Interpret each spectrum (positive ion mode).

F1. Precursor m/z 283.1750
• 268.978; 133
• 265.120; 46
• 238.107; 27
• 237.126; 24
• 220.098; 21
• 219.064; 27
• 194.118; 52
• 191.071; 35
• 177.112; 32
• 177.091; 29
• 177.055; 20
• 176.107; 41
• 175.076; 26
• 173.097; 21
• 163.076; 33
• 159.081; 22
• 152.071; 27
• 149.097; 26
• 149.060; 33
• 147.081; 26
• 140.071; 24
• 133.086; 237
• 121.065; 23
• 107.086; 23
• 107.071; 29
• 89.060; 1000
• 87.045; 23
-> [M+H]+ of C12H26O7, probably Hexaethylene glycol, OCCOCCOCCOCCOCCOCCO. Confidence 0.80. RT = 2.1 min.
Assigned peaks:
  133.086: C6H13O3+
  89.060: C4H9O2+
Ranked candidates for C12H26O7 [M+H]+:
  Hexaethylene glycol, OCCOCCOCCOCCOCCOCCO (0.80)
  not listed (0.20)

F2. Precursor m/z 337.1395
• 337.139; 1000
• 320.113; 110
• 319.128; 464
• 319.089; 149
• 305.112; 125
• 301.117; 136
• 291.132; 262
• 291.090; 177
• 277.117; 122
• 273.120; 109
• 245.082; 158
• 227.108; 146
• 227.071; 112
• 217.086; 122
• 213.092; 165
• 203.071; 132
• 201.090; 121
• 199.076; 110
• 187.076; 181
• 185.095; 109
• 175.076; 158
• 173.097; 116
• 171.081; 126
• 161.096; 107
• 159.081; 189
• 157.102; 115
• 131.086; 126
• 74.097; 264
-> Best ion formula, uncertain: C16H21N2O6+. A better scan would help confirm this. Confidence 0.82. RT = 2.1 min.
Assigned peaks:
  337.139: C16H21N2O6+ (precursor)
  320.113: C16H18NO6+
  245.082: C14H13O4+
  227.108: C15H15O2+
  227.071: C14H11O3+
  217.086: C13H13O3+
  213.092: C14H13O2+
  203.071: C12H11O3+
  199.076: C13H11O2+
  187.076: C12H11O2+
  175.076: C11H11O2+
  173.097: C12H13O+
  171.081: C12H11O+
  161.096: C11H13O+
  159.081: C11H11O+
  157.102: C12H13+
  131.086: C10H11+
  74.097: C4H12N+

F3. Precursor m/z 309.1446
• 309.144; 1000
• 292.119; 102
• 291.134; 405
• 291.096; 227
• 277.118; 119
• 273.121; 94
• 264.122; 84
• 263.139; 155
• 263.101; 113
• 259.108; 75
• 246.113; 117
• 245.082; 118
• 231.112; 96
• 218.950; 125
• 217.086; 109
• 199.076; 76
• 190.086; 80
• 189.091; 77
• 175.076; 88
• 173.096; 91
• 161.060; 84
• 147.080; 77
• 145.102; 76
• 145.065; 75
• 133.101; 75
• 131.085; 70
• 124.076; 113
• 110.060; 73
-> Composition C15H21N2O5+; not identified further. Confidence 0.93. RT = 2.1 min.
Assigned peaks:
  309.144: C15H21N2O5+ (precursor)
  292.119: C15H18NO5+
  277.118: C14H17N2O4+
  259.108: C14H15N2O3+
  246.113: C14H16NO3+
  245.082: C14H13O4+
  217.086: C13H13O3+
  199.076: C13H11O2+
  190.086: C11H12NO2+
  189.091: C12H13O2+
  175.076: C11H11O2+
  173.096: C12H13O+
  161.060: C10H9O2+
  147.080: C10H11O+
  145.102: C11H13+
  145.065: C10H9O+
  133.101: C10H13+
  131.085: C10H11+
  124.076: C7H10NO+
  110.060: C6H8NO+

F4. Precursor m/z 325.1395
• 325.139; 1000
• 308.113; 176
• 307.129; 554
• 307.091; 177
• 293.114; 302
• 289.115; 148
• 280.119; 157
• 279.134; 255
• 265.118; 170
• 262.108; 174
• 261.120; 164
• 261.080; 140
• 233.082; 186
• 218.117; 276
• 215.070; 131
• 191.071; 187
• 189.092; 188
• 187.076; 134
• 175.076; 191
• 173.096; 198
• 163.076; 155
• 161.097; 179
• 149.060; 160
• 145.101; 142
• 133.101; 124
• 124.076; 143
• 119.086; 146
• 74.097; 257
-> Best ion formula, uncertain: C15H21N2O6+. A better scan would help confirm this. Confidence 0.90. RT = 2.1 min.
Assigned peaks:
  325.139: C15H21N2O6+ (precursor)
  307.129: C15H19N2O5+
  293.114: C14H17N2O5+
  280.119: C14H18NO5+
  262.108: C14H16NO4+
  233.082: C13H13O4+
  218.117: C13H16NO2+
  191.071: C11H11O3+
  189.092: C12H13O2+
  187.076: C12H11O2+
  175.076: C11H11O2+
  173.096: C12H13O+
  163.076: C10H11O2+
  161.097: C11H13O+
  149.060: C9H9O2+
  145.101: C11H13+
  133.101: C10H13+
  124.076: C7H10NO+
  119.086: C9H11+
  74.097: C4H12N+

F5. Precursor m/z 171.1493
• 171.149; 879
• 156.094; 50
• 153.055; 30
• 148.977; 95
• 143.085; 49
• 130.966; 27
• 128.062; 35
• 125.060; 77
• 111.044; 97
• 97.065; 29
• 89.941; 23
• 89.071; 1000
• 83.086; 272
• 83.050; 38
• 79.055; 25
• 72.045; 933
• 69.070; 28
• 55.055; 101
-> Likely formula C9H18N2O ([M+H]+, ion C9H19N2O+). Confidence 0.89. RT = 2.1 min.
Assigned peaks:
  171.149: C9H19N2O+ (precursor)
  89.071: C3H9N2O+
  83.086: C6H11+
  72.045: C3H6NO+
  55.055: C4H7+
Ranked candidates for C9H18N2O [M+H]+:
  3-Cyclohexyl-1,1-dimethylurea, CN(C)C(=O)NC1CCCCC1 (0.14)
  not listed (0.86)

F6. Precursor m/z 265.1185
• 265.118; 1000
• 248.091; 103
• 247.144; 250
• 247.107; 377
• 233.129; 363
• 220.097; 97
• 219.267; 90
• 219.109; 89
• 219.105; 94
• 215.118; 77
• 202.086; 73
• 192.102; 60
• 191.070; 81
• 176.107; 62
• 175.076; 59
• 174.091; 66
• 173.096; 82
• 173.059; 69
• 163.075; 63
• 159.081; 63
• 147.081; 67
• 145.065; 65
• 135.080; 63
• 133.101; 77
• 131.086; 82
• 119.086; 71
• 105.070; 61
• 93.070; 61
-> Best ion formula, uncertain: C13H17N2O4+. Confidence 0.82. RT = 2.1 min.
Assigned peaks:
  265.118: C13H17N2O4+ (precursor)
  247.107: C13H15N2O3+
  220.097: C12H14NO3+
  202.086: C12H12NO2+
  192.102: C11H14NO2+
  176.107: C11H14NO+
  175.076: C11H11O2+
  174.091: C11H12NO+
  173.096: C12H13O+
  163.075: C10H11O2+
  159.081: C11H11O+
  147.081: C10H11O+
  145.065: C10H9O+
  135.080: C9H11O+
  133.101: C10H13+
  131.086: C10H11+
  119.086: C9H11+
  105.070: C8H9+
  93.070: C7H9+

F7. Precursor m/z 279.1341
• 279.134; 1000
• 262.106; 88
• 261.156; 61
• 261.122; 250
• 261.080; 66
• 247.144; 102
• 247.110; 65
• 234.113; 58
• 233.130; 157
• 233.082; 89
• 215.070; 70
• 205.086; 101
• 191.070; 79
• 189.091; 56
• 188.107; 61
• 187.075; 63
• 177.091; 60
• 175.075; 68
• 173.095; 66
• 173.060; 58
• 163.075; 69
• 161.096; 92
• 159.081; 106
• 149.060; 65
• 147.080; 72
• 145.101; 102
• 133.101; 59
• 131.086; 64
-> Likely formula C14H18N2O4 ([M+H]+, ion C14H19N2O4+). A better scan would help confirm this. Confidence 0.81. RT = 2.2 min.
Assigned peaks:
  279.134: C14H19N2O4+ (precursor)
  234.113: C13H16NO3+
  233.082: C13H13O4+
  215.070: C13H11O3+
  205.086: C12H13O3+
  189.091: C12H13O2+
  188.107: C12H14NO+
  177.091: C11H13O2+
  175.075: C11H11O2+
  173.060: C11H9O2+
  163.075: C10H11O2+
  161.096: C11H13O+
  159.081: C11H11O+
  149.060: C9H9O2+
  147.080: C10H11O+
  145.101: C11H13+
  133.101: C10H13+
  131.086: C10H11+
Ranked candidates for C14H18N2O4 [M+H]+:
  alpha-ribazole, Cc1cc2ncn(C3OC(CO)C(O)C3O)c2cc1C (0.33)
  not listed (0.67)

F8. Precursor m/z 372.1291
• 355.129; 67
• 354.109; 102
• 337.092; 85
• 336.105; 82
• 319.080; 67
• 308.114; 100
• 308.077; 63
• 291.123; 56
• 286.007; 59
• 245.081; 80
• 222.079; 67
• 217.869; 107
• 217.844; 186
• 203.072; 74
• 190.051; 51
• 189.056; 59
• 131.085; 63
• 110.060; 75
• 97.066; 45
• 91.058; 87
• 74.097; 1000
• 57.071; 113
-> Best ion formula, uncertain: C16H22NO9+. Confidence 0.63. RT = 2.2 min.
Assigned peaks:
  308.114: C15H18NO6+
  308.077: C14H14NO7+
  245.081: C14H13O4+
  203.072: C12H11O3+
  190.051: C10H8NO3+
  131.085: C10H11+
  110.060: C6H8NO+
  97.066: C6H9O+
  74.097: C4H12N+
  57.071: C4H9+

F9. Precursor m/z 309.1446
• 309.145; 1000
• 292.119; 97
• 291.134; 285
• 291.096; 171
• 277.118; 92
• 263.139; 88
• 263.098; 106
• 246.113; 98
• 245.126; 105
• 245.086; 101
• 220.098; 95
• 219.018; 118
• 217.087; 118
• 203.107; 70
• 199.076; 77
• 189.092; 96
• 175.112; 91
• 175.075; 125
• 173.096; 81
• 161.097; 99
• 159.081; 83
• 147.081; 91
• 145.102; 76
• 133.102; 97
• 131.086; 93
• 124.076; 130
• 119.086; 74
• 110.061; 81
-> Best ion formula, uncertain: C15H21N2O5+. Confidence 0.88. RT = 2.2 min.
Assigned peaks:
  309.145: C15H21N2O5+ (precursor)
  292.119: C15H18NO5+
  277.118: C14H17N2O4+
  263.139: C14H19N2O3+
  246.113: C14H16NO3+
  220.098: C12H14NO3+
  217.087: C13H13O3+
  203.107: C13H15O2+
  199.076: C13H11O2+
  189.092: C12H13O2+
  175.112: C12H15O+
  175.075: C11H11O2+
  173.096: C12H13O+
  161.097: C11H13O+
  159.081: C11H11O+
  147.081: C10H11O+
  145.102: C11H13+
  133.102: C10H13+
  131.086: C10H11+
  124.076: C7H10NO+
  119.086: C9H11+
  110.061: C6H8NO+

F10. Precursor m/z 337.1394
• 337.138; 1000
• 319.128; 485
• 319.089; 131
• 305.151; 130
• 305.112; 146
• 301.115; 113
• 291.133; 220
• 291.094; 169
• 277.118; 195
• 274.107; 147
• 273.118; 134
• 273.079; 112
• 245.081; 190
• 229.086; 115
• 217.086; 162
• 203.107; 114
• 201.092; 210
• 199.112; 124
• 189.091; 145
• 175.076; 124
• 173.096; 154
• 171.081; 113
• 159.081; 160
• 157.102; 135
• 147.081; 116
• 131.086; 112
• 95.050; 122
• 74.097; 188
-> Best ion formula, uncertain: C16H21N2O6+. A better scan would help confirm this. Confidence 0.84. RT = 2.2 min.
Assigned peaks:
  337.138: C16H21N2O6+ (precursor)
  274.107: C15H16NO4+
  245.081: C14H13O4+
  229.086: C14H13O3+
  217.086: C13H13O3+
  203.107: C13H15O2+
  201.092: C13H13O2+
  199.112: C14H15O+
  189.091: C12H13O2+
  175.076: C11H11O2+
  173.096: C12H13O+
  171.081: C12H11O+
  159.081: C11H11O+
  157.102: C12H13+
  147.081: C10H11O+
  131.086: C10H11+
  95.050: C6H7O+
  74.097: C4H12N+

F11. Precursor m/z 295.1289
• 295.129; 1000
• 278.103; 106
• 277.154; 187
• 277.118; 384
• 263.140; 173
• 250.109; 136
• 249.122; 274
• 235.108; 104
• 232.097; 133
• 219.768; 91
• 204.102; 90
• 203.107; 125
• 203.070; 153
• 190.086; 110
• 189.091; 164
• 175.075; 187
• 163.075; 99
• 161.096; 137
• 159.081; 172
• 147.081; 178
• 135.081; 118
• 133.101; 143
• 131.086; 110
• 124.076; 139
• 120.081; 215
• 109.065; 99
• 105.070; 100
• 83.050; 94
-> Composition C14H19N2O5+; not identified further. Confidence 0.98. RT = 2.2 min.
Assigned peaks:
  295.129: C14H19N2O5+ (precursor)
  278.103: C14H16NO5+
  250.109: C13H16NO4+
  235.108: C12H15N2O3+
  232.097: C13H14NO3+
  204.102: C12H14NO2+
  203.107: C13H15O2+
  203.070: C12H11O3+
  190.086: C11H12NO2+
  189.091: C12H13O2+
  175.075: C11H11O2+
  163.075: C10H11O2+
  161.096: C11H13O+
  159.081: C11H11O+
  147.081: C10H11O+
  135.081: C9H11O+
  133.101: C10H13+
  131.086: C10H11+
  124.076: C7H10NO+
  120.081: C8H10N+
  109.065: C7H9O+
  105.070: C8H9+
  83.050: C5H7O+

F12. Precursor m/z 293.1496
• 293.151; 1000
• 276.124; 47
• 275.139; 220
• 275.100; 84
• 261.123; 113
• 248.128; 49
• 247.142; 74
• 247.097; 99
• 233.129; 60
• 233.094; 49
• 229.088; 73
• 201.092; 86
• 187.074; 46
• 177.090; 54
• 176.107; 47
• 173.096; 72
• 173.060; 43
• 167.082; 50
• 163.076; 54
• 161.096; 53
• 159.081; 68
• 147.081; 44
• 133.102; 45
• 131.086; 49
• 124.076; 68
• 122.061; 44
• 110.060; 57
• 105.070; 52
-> Likely formula C15H20N2O4 ([M+H]+, ion C15H21N2O4+). Confidence 0.81. RT = 2.2 min.
Assigned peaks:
  293.151: C15H21N2O4+ (precursor)
  276.124: C15H18NO4+
  275.139: C15H19N2O3+
  261.123: C14H17N2O3+
  248.128: C14H18NO3+
  247.097: C14H15O4+
  233.129: C13H17N2O2+
  229.088: C14H13O3+
  201.092: C13H13O2+
  176.107: C11H14NO+
  173.096: C12H13O+
  173.060: C11H9O2+
  167.082: C8H11N2O2+
  163.076: C10H11O2+
  161.096: C11H13O+
  159.081: C11H11O+
  147.081: C10H11O+
  133.102: C10H13+
  131.086: C10H11+
  124.076: C7H10NO+
  122.061: C7H8NO+
  110.060: C6H8NO+
  105.070: C8H9+

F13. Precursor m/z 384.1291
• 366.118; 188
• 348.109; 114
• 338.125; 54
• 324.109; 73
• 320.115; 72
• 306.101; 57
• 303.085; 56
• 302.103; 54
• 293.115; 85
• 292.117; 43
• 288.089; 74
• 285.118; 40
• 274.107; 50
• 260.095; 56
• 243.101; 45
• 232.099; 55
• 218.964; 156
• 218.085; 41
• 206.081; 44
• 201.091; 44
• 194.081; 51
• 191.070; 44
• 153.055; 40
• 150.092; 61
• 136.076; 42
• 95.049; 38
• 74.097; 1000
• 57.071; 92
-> Best ion formula, uncertain: C17H22NO9+. A better scan would help confirm this. Confidence 0.82. RT = 2.2 min.
Assigned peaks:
  348.109: C17H18NO7+
  338.125: C16H20NO7+
  324.109: C15H18NO7+
  302.103: C16H16NO5+
  206.081: C11H12NO3+
  194.081: C10H12NO3+
  191.070: C11H11O3+
  153.055: C8H9O3+
  150.092: C9H12NO+
  136.076: C8H10NO+
  74.097: C4H12N+
  57.071: C4H9+

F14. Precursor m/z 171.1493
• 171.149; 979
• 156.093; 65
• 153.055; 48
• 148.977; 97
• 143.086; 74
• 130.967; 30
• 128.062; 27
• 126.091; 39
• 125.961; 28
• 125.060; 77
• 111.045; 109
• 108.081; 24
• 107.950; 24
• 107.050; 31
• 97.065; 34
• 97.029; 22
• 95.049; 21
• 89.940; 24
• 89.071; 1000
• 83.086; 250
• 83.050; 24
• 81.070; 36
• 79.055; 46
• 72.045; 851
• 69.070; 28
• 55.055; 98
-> [M+H]+ of C9H18N2O; best candidate, uncertain: 3-Cyclohexyl-1,1-dimethylurea, CN(C)C(=O)NC1CCCCC1. Confidence 0.55. RT = 2.3 min.
Assigned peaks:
  171.149: C9H19N2O+ (precursor)
  89.071: C3H9N2O+
  83.086: C6H11+
  79.055: C6H7+
  72.045: C3H6NO+
  55.055: C4H7+
Ranked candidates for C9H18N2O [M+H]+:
  3-Cyclohexyl-1,1-dimethylurea, CN(C)C(=O)NC1CCCCC1 (0.55)
  not listed (0.45)

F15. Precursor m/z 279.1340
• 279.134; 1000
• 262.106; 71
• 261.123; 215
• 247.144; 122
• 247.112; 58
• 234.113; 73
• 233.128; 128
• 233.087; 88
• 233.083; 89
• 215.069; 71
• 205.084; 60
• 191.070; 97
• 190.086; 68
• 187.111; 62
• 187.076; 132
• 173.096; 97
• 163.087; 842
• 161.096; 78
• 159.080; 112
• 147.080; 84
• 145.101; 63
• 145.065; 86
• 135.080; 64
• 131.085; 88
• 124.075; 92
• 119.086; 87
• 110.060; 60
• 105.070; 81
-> Best ion formula, uncertain: C14H19N2O4+. Confidence 0.76. RT = 2.3 min.
Assigned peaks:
  279.134: C14H19N2O4+ (precursor)
  234.113: C13H16NO3+
  190.086: C11H12NO2+
  187.111: C13H15O+
  187.076: C12H11O2+
  173.096: C12H13O+
  163.087: C9H11N2O+
  161.096: C11H13O+
  159.080: C11H11O+
  147.080: C10H11O+
  145.101: C11H13+
  145.065: C10H9O+
  135.080: C9H11O+
  131.085: C10H11+
  124.075: C7H10NO+
  119.086: C9H11+
  110.060: C6H8NO+
  105.070: C8H9+

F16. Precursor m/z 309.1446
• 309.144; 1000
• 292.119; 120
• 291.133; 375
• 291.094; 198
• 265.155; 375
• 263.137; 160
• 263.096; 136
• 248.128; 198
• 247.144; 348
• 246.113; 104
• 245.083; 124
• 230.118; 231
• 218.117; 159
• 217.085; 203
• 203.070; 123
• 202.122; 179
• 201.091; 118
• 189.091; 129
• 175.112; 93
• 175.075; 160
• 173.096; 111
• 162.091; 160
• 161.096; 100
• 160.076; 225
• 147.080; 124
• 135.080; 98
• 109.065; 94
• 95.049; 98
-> Composition C15H21N2O5+; not identified further. Confidence 0.98. RT = 2.3 min.
Assigned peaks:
  309.144: C15H21N2O5+ (precursor)
  292.119: C15H18NO5+
  265.155: C14H21N2O3+
  248.128: C14H18NO3+
  247.144: C14H19N2O2+
  246.113: C14H16NO3+
  230.118: C14H16NO2+
  218.117: C13H16NO2+
  203.070: C12H11O3+
  202.122: C13H16NO+
  201.091: C13H13O2+
  189.091: C12H13O2+
  175.112: C12H15O+
  175.075: C11H11O2+
  162.091: C10H12NO+
  161.096: C11H13O+
  160.076: C10H10NO+
  147.080: C10H11O+
  135.080: C9H11O+
  109.065: C7H9O+
  95.049: C6H7O+

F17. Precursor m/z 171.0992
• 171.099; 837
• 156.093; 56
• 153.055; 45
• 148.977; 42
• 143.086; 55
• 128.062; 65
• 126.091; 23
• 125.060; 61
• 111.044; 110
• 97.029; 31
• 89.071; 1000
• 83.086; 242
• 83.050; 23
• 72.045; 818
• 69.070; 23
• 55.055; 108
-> By mass alone: 125.060 C7H9O2+, 111.044 C6H7O2+. RT = 2.3 min

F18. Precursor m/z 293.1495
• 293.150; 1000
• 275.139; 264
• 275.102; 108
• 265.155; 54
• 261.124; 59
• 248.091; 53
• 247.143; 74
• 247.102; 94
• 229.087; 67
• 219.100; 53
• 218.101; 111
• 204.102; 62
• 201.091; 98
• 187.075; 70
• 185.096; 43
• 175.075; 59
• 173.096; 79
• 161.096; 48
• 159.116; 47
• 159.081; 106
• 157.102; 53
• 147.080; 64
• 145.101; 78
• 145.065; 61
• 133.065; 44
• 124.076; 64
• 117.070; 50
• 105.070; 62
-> Likely formula C15H20N2O4 ([M+H]+, ion C15H21N2O4+). Confidence 0.73. RT = 2.3 min.
Assigned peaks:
  293.150: C15H21N2O4+ (precursor)
  265.155: C14H21N2O3+
  261.124: C14H17N2O3+
  229.087: C14H13O3+
  204.102: C12H14NO2+
  201.091: C13H13O2+
  187.075: C12H11O2+
  185.096: C13H13O+
  175.075: C11H11O2+
  173.096: C12H13O+
  161.096: C11H13O+
  159.116: C12H15+
  159.081: C11H11O+
  157.102: C12H13+
  147.080: C10H11O+
  145.101: C11H13+
  145.065: C10H9O+
  133.065: C9H9O+
  124.076: C7H10NO+
  117.070: C9H9+
  105.070: C8H9+

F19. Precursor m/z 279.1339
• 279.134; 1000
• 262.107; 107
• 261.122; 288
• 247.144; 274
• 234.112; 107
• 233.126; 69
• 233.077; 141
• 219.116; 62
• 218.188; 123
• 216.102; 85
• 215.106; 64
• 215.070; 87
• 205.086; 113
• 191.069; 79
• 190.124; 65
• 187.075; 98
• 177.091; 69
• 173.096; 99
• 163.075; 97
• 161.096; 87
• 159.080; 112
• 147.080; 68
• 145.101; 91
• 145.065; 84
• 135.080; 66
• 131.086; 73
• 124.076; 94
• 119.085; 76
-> Best ion formula, uncertain: C14H19N2O4+. A better scan would help confirm this. RT = 2.4 min

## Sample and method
Source given for the study: environmental samples
MS platform: Q Exactive HF
Preparation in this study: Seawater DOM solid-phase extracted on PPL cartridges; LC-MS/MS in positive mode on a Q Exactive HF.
Material: seawater dissolved organic matter
Method: LC-MS/MS positive mode, Q Exactive HF
Setting: ocean cast 67
Extract: PPL solid-phase extraction
Data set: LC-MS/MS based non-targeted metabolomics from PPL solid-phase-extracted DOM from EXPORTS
